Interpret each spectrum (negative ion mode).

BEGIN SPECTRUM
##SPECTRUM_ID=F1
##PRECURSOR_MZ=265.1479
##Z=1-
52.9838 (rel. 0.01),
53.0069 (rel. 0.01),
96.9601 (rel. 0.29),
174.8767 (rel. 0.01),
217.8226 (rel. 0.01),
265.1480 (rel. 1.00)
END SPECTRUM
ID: Candidate ion formulas, none certain: C12H25O4S- (60% of fragment height).

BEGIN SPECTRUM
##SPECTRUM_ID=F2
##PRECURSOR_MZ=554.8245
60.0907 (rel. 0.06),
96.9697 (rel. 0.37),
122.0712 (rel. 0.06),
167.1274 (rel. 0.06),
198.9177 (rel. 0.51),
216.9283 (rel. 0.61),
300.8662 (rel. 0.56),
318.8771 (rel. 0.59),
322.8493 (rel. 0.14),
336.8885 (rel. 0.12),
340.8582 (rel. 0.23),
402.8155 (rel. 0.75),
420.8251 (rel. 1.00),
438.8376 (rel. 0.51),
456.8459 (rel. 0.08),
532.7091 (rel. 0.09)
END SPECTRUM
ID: Reads as inorganic or metal-containing ion.

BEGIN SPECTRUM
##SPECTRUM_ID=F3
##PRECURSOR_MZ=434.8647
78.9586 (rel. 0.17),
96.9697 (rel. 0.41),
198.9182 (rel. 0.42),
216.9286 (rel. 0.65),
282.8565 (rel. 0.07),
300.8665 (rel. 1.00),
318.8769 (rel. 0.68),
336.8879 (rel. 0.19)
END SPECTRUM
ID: Reads as inorganic or metal-containing ion.

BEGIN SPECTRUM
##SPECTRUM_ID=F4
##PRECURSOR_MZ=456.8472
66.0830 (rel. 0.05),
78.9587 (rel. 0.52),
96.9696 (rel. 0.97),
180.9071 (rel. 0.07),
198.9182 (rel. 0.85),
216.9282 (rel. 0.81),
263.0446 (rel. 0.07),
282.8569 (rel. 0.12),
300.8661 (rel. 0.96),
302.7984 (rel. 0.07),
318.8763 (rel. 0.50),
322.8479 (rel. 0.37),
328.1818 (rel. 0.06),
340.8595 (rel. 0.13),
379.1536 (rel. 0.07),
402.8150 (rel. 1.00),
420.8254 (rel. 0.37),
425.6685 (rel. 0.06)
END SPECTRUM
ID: Reads as inorganic or metal-containing ion.

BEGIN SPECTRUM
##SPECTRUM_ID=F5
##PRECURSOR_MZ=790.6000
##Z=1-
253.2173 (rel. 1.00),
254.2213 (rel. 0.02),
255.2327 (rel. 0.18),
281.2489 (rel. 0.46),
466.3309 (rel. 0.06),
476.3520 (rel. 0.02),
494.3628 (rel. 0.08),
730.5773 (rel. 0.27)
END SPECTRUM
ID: Likely the lipid PC O-34:1 (C42H84NO7P, [M+HCOO]-).
Fragment ions: 253.2173: C16H29O2-; 255.2327: C16H31O2-; 281.2489: C18H33O2-; 466.3309: C23H49NO6P-; 494.3628: C25H53NO6P-; 730.5773: C41H81NO7P- (C2H4O2 lost)

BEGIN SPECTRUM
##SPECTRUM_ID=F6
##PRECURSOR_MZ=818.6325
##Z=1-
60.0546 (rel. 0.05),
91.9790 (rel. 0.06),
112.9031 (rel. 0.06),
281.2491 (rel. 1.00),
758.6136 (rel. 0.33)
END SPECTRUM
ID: A weak lead: PC O-36:1, C44H88NO7P, [M+HCOO]-.
Fragment ions: 281.2491: C18H33O2-

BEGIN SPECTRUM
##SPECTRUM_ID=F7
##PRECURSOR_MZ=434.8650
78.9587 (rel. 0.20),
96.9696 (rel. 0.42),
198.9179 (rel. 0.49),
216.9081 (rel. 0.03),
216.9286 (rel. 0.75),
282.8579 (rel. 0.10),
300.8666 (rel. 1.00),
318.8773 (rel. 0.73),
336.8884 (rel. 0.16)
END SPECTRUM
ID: Reads as inorganic or metal-containing ion.

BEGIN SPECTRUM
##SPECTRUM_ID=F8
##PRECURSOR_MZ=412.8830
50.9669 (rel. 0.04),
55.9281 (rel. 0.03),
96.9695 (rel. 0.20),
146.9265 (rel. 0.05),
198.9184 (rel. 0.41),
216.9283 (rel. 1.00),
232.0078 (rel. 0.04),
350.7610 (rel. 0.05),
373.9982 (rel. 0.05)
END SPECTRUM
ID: Reads as inorganic or metal-containing ion.

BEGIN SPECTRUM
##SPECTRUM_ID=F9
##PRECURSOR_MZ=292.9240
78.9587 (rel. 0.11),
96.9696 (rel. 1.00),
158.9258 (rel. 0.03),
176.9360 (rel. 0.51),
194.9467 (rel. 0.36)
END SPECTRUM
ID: Reads as inorganic or metal-containing ion.

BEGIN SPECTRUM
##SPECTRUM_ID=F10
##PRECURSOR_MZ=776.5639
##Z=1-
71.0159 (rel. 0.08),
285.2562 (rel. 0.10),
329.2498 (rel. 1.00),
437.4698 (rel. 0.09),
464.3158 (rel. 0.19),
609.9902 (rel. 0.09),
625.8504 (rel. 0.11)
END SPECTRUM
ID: Best ion formula, uncertain: C45H79NO7P-. This scan alone may not settle the call.
Fragment ions: 329.2498: C22H33O2-; 464.3158: C23H47NO6P-

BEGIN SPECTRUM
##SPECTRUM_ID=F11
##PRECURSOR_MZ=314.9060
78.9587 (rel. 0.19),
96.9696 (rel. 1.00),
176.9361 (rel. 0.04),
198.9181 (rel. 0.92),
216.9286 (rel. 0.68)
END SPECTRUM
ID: Reads as inorganic or metal-containing ion.

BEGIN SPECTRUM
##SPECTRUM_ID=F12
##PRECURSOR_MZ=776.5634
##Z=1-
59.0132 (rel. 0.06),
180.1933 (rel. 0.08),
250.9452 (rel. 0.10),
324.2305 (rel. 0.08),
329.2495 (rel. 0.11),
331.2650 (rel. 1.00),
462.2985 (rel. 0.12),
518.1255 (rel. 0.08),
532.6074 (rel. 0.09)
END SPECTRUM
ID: Best ion formula, uncertain: C45H79NO7P-. Likely class: Glycerophospholipids.
Fragment ions: 59.0132: C2H3O2-; 324.2305: C15H35NO4P-; 329.2495: C22H33O2-; 331.2650: C22H35O2-; 462.2985: C23H45NO6P-

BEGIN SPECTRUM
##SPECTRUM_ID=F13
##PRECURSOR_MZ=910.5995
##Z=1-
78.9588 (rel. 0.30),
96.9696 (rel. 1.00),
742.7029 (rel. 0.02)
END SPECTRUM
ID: Best ion formula, uncertain: C53H85NO9P-.
Fragment ions: 78.9588: O3P-; 96.9696: H2O4P-

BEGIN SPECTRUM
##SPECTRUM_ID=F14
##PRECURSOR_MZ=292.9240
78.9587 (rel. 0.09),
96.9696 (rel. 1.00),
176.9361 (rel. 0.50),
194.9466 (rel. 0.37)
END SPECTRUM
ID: Reads as inorganic or metal-containing ion.

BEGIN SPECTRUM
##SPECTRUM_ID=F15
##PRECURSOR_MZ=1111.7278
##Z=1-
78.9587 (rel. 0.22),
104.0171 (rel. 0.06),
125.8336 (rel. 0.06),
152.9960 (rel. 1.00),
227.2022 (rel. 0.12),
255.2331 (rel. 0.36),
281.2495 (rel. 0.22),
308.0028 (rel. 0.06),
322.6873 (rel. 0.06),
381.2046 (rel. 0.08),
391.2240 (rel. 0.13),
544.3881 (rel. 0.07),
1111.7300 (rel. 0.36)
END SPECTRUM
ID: C57H109O16P2-; most likely C57H110O16P2 as [M-H]-. No structure assigned. Likely class: Glycerophospholipids.
Fragment ions: 78.9587: O3P-; 152.9960: C3H6O5P-; 227.2022: C14H27O2-; 255.2331: C16H31O2-; 281.2495: C18H33O2-; 381.2046: C17H34O7P-; 1111.7300: C57H109O16P2- precursor

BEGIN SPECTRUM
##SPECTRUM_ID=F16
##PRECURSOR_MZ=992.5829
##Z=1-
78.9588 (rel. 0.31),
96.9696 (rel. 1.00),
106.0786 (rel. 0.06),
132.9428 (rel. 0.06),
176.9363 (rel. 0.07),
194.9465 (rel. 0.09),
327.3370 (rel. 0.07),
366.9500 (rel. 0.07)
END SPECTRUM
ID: [M-H]- of C53H89NO12P2; best candidate, uncertain: CC(=O)NC1C(OP(=O)(O)OP(=O)(O)OCC=C(C)CCC=C(C)CCC=C(C)CCC=C(C)CCC=C(C)CCC=C(C)CCC=C(C)CCC=C(C)CCC=C(C)C)OC(CO)C(O)C1O.
Chance of each structure for C53H89NO12P2 [M-H]-: CC(=O)NC1C(OP(=O)(O)OP(=O)(O)OCC=C(C)CCC=C(C)CCC=C(C)CCC=C(C)CCC=C(C)CCC=C(C)CCC=C(C)CCC=C(C)CCC=C(C)C)OC(CO)C(O)C1O: 65%; not listed: 35%
Fragment ions: 78.9588: O3P-; 96.9696: H2O4P-

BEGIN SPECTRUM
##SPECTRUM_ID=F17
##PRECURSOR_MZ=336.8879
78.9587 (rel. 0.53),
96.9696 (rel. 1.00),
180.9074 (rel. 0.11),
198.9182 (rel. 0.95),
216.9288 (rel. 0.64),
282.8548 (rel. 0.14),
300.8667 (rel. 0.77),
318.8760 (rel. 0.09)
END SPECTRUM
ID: Reads as inorganic or metal-containing ion.

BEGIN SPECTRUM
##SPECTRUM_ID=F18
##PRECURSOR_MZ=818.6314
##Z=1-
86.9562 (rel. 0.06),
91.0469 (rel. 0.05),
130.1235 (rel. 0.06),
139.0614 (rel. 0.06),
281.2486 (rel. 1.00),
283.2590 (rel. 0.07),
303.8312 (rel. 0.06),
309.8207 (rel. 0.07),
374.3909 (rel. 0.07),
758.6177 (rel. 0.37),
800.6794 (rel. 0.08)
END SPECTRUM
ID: A weak lead: PC O-36:1, C44H88NO7P, [M+HCOO]-.
Fragment ions: 130.1235: C7H16NO-; 139.0614: C4H11O5-; 281.2486: C18H33O2-

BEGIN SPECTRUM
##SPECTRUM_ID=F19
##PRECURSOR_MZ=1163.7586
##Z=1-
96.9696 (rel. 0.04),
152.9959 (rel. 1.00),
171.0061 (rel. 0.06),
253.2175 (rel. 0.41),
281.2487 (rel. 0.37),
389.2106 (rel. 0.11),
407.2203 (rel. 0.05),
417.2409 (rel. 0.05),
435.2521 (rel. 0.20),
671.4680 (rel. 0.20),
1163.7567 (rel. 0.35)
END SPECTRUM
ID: Best ion formula, uncertain: C61H113O16P2-.
Chance of each structure for C61H114O16P2 [M-H]-: CCCCCCC=CCCCCCCCC(=O)OCC(COP(=O)(O)OCC(O)COP(=O)(O)OCC(O)COC(=O)CCCCCCCC=CCCCCCCCC)OC(=O)CCCCCCCC=CCCCCCCCC: 8%; CCCCCCC=CCCCCCCCC(=O)OC(COC(=O)CCCCCCCC=CCCCCCCCC)COP(=O)(O)OCC(O)COP(=O)(O)OCC(O)COC(=O)CCCCCCCC=CCCCCCCCC: 6%; not listed: 86%
Fragment ions: 152.9959: C3H6O5P-; 171.0061: C3H8O6P-; 253.2175: C16H29O2-; 281.2487: C18H33O2-; 389.2106: C19H34O6P-; 407.2203: C19H36O7P-; 417.2409: C21H38O6P-; 435.2521: C21H40O7P-; 671.4680: C37H68O8P-; 1163.7567: C61H113O16P2- precursor

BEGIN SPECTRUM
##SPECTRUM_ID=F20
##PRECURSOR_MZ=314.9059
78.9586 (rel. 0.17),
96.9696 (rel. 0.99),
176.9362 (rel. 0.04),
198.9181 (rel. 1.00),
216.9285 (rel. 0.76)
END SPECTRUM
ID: Reads as inorganic or metal-containing ion.

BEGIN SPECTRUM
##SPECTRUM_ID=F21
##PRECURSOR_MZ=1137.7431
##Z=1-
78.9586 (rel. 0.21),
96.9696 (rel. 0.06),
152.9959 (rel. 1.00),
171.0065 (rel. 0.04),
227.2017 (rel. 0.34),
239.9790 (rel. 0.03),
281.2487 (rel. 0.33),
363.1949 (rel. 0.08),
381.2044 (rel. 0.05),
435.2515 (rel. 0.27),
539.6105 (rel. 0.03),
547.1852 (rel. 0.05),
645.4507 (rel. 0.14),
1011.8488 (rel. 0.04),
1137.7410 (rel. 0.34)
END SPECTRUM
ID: C59H111O16P2-; most likely C59H112O16P2 as [M-H]-. No structure assigned. Likely class: Glycerophospholipids.
Fragment ions: 78.9586: O3P-; 96.9696: H2O4P-; 152.9959: C3H6O5P-; 227.2017: C14H27O2-; 281.2487: C18H33O2-; 363.1949: C17H32O6P-; 381.2044: C17H34O7P-; 435.2515: C21H40O7P-; 645.4507: C35H66O8P-; 1137.7410: C59H111O16P2- precursor

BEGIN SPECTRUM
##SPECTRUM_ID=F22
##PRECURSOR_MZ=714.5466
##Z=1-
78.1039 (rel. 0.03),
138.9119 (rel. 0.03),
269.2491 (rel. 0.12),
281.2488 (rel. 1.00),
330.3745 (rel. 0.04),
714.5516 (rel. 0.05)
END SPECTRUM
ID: Best ion formula, uncertain: C40H77NO7P-.
Fragment ions: 269.2491: C17H33O2-; 281.2488: C18H33O2-; 714.5516: C40H77NO7P- precursor

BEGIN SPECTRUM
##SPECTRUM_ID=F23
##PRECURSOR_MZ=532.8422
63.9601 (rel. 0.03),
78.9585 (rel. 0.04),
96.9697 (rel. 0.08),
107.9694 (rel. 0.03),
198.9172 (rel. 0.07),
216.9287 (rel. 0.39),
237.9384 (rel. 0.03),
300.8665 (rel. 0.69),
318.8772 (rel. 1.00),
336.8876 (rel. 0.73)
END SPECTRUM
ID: Reads as inorganic or metal-containing ion.

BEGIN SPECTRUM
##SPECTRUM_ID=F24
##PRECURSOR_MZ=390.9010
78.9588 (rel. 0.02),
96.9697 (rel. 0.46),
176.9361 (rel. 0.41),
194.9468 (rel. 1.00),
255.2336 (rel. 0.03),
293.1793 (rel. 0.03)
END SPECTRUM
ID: Reads as inorganic or metal-containing ion.

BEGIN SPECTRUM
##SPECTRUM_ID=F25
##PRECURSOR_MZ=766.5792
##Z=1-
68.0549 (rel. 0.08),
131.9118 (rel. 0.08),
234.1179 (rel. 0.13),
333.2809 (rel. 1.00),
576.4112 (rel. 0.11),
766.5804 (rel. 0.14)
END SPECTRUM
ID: Best ion formula, uncertain: C44H81NO7P-.
Fragment ions: 333.2809: C22H37O2-; 766.5804: C44H81NO7P- precursor

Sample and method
Species: Homo sapiens
Acquired on: Thermo Q Exactive Orbitrap
Strain: LNCaP AI
Extract: butanol-methanol (1:1)
Method: negative polarity, reversed-phase C18
Material: LNCaP AI cells
This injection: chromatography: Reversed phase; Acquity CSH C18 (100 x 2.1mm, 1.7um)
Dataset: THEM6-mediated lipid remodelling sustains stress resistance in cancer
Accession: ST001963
